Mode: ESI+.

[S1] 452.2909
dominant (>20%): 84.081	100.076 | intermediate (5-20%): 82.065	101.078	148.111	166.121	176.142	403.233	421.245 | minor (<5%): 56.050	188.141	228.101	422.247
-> Ion formula probably C27H38N3O3+. Elutes at 382 s.
Peak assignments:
56.050 C3H6N+
82.065 C5H8N+
84.081 C5H10N+
100.076 C5H10NO+
148.111 C10H14N+
166.121 C10H16NO+
176.142 C12H18N+
228.101 C14H14NO2+
421.245 C26H33N2O3+ loss of CH5N
Structure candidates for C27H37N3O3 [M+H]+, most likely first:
CNC12CN3CCCC(O)C3CC1C(C)(C)C1(C2)C(=O)Nc2c(C(=O)C=C(C)C)cccc21 (in silico) 0.05
CNC12CN3CCCCC3CC1C(C)(C)C1(C2)C(=O)Nc2c(C(=O)C3OC3(C)C)cccc21 (in silico) 0.05
other 0.90

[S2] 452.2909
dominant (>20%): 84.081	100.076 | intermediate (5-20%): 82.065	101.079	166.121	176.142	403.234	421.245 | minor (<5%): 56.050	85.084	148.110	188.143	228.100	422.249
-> Ion formula probably C27H38N3O3+. Elutes at 384 s.
Peak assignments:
56.050 C3H6N+
82.065 C5H8N+
84.081 C5H10N+
100.076 C5H10NO+
166.121 C10H16NO+
176.142 C12H18N+
188.143 C13H18N+
228.100 C14H14NO2+
421.245 C26H33N2O3+ loss of CH5N
Structure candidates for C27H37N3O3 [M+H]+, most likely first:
CNC12CN3CCCC(O)C3CC1C(C)(C)C1(C2)C(=O)Nc2c(C(=O)C=C(C)C)cccc21 (in silico) 0.05
CNC12CN3CCCCC3CC1C(C)(C)C1(C2)C(=O)Nc2c(C(=O)C3OC3(C)C)cccc21 (in silico) 0.05
other 0.90

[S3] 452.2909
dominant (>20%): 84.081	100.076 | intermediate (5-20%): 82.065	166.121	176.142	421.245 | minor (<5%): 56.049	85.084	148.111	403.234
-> Ion formula probably C27H38N3O3+. Elutes at 386 s.
Peak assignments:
56.049 C3H6N+
82.065 C5H8N+
84.081 C5H10N+
100.076 C5H10NO+
148.111 C10H14N+
176.142 C12H18N+
421.245 C26H33N2O3+ loss of CH5N
Structure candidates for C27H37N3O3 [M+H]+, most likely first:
CNC12CN3CCCC(O)C3CC1C(C)(C)C1(C2)C(=O)Nc2c(C(=O)C=C(C)C)cccc21 (in silico) 0.05
CNC12CN3CCCCC3CC1C(C)(C)C1(C2)C(=O)Nc2c(C(=O)C3OC3(C)C)cccc21 (in silico) 0.05
other 0.90

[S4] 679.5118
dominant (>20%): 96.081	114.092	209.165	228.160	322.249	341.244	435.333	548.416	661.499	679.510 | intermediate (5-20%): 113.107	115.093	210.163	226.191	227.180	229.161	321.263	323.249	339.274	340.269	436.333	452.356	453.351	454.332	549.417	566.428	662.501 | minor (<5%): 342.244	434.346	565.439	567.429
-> By mass alone: 113.107 C6H13N2+, 96.081 C6H10N+. Ranked ion formulas (unconfirmed): C35H71N2O10+ 0.27. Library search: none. Elutes at 388 s.

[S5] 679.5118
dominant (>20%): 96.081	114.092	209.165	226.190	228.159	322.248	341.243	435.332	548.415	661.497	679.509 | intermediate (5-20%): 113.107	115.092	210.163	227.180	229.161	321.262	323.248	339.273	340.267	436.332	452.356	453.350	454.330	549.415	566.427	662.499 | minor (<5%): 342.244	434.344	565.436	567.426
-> By mass alone: 113.107 C6H13N2+, 96.081 C6H10N+. No confident formula. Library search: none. Elutes at 390 s.

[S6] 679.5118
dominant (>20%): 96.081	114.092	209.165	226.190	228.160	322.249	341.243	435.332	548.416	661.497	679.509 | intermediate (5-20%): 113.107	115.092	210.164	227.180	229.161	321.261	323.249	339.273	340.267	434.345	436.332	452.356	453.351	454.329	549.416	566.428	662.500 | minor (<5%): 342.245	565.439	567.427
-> By mass alone: 113.107 C6H13N2+, 96.081 C6H10N+. No confident formula. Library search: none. Elutes at 392 s.

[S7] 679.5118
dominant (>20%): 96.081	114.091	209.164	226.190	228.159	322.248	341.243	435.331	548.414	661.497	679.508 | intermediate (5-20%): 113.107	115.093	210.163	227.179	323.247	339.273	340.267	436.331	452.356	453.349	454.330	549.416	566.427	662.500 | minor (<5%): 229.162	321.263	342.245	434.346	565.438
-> By mass alone: 113.107 C6H13N2+, 96.081 C6H10N+. No confident formula. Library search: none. Elutes at 394 s.

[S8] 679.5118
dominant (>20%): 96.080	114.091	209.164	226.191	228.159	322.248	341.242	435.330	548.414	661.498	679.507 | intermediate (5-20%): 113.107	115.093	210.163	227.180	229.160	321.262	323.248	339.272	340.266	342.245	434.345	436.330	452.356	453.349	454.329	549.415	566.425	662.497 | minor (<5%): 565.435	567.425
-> By mass alone: 113.107 C6H13N2+, 96.080 C6H10N+. No confident formula. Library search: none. Elutes at 399 s.

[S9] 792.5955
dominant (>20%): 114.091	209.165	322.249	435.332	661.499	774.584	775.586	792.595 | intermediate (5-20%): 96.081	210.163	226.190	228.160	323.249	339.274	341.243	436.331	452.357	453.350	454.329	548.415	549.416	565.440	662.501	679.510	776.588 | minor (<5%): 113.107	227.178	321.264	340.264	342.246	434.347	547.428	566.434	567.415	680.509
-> Neutral losses: H2O to 774.584. By mass alone: 96.081 C6H10N+. No confident formula. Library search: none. Elutes at 400 s.

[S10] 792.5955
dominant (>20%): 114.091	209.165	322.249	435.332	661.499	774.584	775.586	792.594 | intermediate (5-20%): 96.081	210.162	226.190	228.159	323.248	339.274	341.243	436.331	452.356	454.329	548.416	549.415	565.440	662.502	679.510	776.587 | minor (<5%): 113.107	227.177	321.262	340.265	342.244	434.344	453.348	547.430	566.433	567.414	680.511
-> Neutral losses: H2O to 774.584. By mass alone: 96.081 C6H10N+. No confident formula. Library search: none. Elutes at 402 s.

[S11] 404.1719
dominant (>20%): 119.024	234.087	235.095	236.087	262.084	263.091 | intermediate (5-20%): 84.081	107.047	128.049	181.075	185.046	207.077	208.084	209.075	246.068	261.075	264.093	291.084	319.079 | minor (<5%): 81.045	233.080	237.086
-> By mass alone: 128.049 C9H6N+, 84.081 C5H10N+. No confident formula. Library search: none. Elutes at 425 s.

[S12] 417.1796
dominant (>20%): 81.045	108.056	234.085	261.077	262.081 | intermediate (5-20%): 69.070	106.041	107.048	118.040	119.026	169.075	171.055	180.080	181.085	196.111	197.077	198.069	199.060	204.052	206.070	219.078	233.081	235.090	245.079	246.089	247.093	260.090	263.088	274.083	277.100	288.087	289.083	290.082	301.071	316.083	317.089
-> Likely metal adduct ion. Elutes at 440 s.

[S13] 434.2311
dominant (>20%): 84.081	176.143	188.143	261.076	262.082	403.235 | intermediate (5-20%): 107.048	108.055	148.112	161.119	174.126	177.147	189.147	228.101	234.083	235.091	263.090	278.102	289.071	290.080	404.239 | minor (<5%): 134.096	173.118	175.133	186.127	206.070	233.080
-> By mass alone: 148.112 C10H14N+, 84.081 C5H10N+. No confident formula. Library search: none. Elutes at 442 s.

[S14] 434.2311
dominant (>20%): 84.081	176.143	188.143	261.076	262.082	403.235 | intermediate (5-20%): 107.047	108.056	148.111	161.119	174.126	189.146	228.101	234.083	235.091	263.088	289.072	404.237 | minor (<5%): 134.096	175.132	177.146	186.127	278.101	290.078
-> By mass alone: 148.111 C10H14N+, 84.081 C5H10N+. No confident formula. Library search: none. Elutes at 448 s.

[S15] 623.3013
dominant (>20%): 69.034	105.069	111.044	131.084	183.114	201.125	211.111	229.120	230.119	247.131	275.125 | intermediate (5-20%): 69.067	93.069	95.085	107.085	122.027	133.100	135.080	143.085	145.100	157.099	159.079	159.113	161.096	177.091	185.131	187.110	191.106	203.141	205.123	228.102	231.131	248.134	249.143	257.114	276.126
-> By mass alone: 105.069 C8H9+, 93.069 C7H9+. Ranked ion formulas (unconfirmed): C30H48NaO12+ 0.14. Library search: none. Elutes at 454 s.

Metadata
Organism listed for the study: Fungi
MS platform: 6520B Q-TOF LC/MS
Study design: Fungal extracts were analysed by LC-MS/MS for molecular networking in GNPS, aiming at nonribosomal peptide discovery.
Title: Fungi 20211126 Molecular networking parameters
